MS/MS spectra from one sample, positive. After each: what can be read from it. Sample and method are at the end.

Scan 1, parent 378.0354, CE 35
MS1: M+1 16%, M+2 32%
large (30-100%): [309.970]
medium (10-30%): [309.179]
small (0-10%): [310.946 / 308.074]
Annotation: Reads as inorganic or metal-containing ion. This scan alone may not settle the call. RT = 3226 s

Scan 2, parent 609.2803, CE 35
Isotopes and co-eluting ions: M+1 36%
large (30-100%): [448.198 [C23H30NO8+] / 397.205]
medium (10-30%): [591.215 / 577.296 / 449.207 / 436.167 / 398.196 [C23H28NO5+] / 365.257 / 195.049 [C6H11O7+]]
small (0-10%): [593.328 / 592.238 / 578.246 / 560.157 / 450.338 / 437.214 / 399.200 / 369.268 / 368.224 / 366.214 [C16H32NO8+] / 236.148 [C10H22NO5+] / 192.101 / 174.166]
Annotation: Tentatively Reserpine, COC(=O)C1C2CC3c4[nH]c5cc(OC)ccc5c4CCN3CC2CC(OC(=O)c2cc(OC)c(OC)c(OC)c2)C1OC (C33H40N2O9, [M+H]+). RT = 3244 s.
Ranked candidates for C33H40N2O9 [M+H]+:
0.56 Reserpine, COC(=O)C1C2CC3c4[nH]c5cc(OC)ccc5c4CCN3CC2CC(OC(=O)c2cc(OC)c(OC)c(OC)c2)C1OC
0.15 Methoserpidine, COC(=O)C1C2CC3c4[nH]c5ccc(OC)cc5c4CCN3CC2CC(OC(=O)c2cc(OC)c(OC)c(OC)c2)C1OC
0.03 COC(=O)C1C2CC3c4[nH]c5cc(CO)ccc5c4CCN3CC2CC(OC(=O)c2cc(OC)c(OC)c(OC)c2)C1OC
0.26 something else

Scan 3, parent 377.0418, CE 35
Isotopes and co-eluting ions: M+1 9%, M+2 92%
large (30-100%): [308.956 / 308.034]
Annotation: Reads as inorganic or metal-containing ion. This scan alone may not settle the call. RT = 3253 s

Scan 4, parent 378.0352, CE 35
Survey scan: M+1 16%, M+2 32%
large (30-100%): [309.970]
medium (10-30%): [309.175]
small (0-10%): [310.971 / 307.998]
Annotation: Reads as inorganic or metal-containing ion. RT = 3260 s

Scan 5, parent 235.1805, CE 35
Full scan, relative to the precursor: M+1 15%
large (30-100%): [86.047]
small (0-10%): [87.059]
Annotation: Ion formula probably C14H23N2O+. This scan alone may not settle the call. RT = 3260 s

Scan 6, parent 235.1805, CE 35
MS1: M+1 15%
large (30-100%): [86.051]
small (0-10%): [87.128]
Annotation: Ion formula probably C14H23N2O+. This scan alone may not settle the call. Much of the strong signal is not assigned to this ion. RT = 3262 s

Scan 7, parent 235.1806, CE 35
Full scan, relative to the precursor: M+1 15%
large (30-100%): [86.060 [C4H8NO+]]
small (0-10%): [87.091 [C4H11N2+]]
Annotation: Ion formula probably C14H23N2O+. This scan alone may not settle the call. RT = 3264 s

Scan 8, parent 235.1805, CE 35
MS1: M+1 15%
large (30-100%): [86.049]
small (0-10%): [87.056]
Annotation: Ion formula probably C14H23N2O+. This scan alone may not settle the call. Much of the strong signal is not assigned to this ion. RT = 3266 s

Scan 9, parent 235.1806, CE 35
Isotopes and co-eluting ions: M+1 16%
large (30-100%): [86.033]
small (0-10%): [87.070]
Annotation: Ion formula probably C14H23N2O+. This scan alone may not settle the call. Much of the strong signal is not assigned to this ion. RT = 3268 s

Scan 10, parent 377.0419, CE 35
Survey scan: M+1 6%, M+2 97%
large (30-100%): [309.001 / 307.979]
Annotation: Reads as inorganic or metal-containing ion. This scan alone may not settle the call. RT = 3268 s

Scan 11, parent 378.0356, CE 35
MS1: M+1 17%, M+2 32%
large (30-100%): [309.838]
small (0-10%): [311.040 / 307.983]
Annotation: Reads as inorganic or metal-containing ion. This scan alone may not settle the call. RT = 3269 s

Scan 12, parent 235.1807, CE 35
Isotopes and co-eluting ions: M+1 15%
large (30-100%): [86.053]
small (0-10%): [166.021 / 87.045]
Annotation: Ion formula probably C14H23N2O+. This scan alone may not settle the call. Much of the strong signal is not assigned to this ion. RT = 3270 s

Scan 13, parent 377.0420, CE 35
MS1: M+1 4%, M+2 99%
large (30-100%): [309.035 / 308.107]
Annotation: Reads as inorganic or metal-containing ion. This scan alone may not settle the call. RT = 3270 s

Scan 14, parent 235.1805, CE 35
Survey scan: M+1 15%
large (30-100%): [86.096 [C5H12N+]]
small (0-10%): [87.046]
Annotation: Ion formula probably C14H23N2O+. RT = 3271 s

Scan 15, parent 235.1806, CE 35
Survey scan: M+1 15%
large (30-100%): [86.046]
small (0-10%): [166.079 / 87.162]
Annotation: Ion formula probably C14H23N2O+. This scan alone may not settle the call. RT = 3273 s

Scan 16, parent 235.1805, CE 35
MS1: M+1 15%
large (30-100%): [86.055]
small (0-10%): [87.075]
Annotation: Ion formula probably C14H23N2O+. Much of the strong signal is not assigned to this ion. RT = 3275 s

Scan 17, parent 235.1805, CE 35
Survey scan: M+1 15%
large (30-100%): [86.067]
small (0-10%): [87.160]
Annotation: Ion formula probably C14H23N2O+. This scan alone may not settle the call. Much of the strong signal is not assigned to this ion. RT = 3277 s

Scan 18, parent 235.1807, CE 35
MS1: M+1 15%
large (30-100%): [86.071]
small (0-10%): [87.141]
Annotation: Ion formula probably C14H23N2O+. This scan alone may not settle the call. RT = 3279 s

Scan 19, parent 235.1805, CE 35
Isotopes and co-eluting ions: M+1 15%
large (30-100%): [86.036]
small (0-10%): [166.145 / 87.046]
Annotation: Ion formula probably C14H23N2O+. This scan alone may not settle the call. Much of the strong signal is not assigned to this ion. RT = 3281 s

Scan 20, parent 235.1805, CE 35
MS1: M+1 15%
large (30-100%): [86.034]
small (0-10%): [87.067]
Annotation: Ion formula probably C14H23N2O+. This scan alone may not settle the call. Much of the strong signal is not assigned to this ion. RT = 3283 s

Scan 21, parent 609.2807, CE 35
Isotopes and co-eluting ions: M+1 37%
large (30-100%): [448.172 / 397.207]
medium (10-30%): [577.275 / 449.220 / 436.224 / 398.234 [C24H32NO4+] / 365.235 / 195.037]
small (0-10%): [592.362 / 591.274 / 579.373 / 578.290 / 450.339 / 437.317 / 434.152 / 399.326 / 368.348 / 367.744 / 366.273 / 348.198 / 236.143 [C17H18N+] / 174.135]
Annotation: Tentatively Reserpine, COC(=O)C1C2CC3c4[nH]c5cc(OC)ccc5c4CCN3CC2CC(OC(=O)c2cc(OC)c(OC)c(OC)c2)C1OC (C33H40N2O9, [M+H]+). RT = 3283 s.
Ranked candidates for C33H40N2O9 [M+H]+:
0.56 Reserpine, COC(=O)C1C2CC3c4[nH]c5cc(OC)ccc5c4CCN3CC2CC(OC(=O)c2cc(OC)c(OC)c(OC)c2)C1OC
0.06 Methoserpidine, COC(=O)C1C2CC3c4[nH]c5ccc(OC)cc5c4CCN3CC2CC(OC(=O)c2cc(OC)c(OC)c(OC)c2)C1OC
0.38 something else

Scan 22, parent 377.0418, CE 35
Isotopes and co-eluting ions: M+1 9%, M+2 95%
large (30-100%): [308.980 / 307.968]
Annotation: Reads as inorganic or metal-containing ion. This scan alone may not settle the call. RT = 3291 s

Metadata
Listed for the study as a whole: Jatropha curcas, blank sample
Acquired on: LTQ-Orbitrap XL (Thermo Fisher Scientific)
Sample metadata: isolate: KDRI2022_SE15_JC0001; dev stage: stage 1 (female flower-buds); tissue: fruit; organism: Jatropha curcas
Data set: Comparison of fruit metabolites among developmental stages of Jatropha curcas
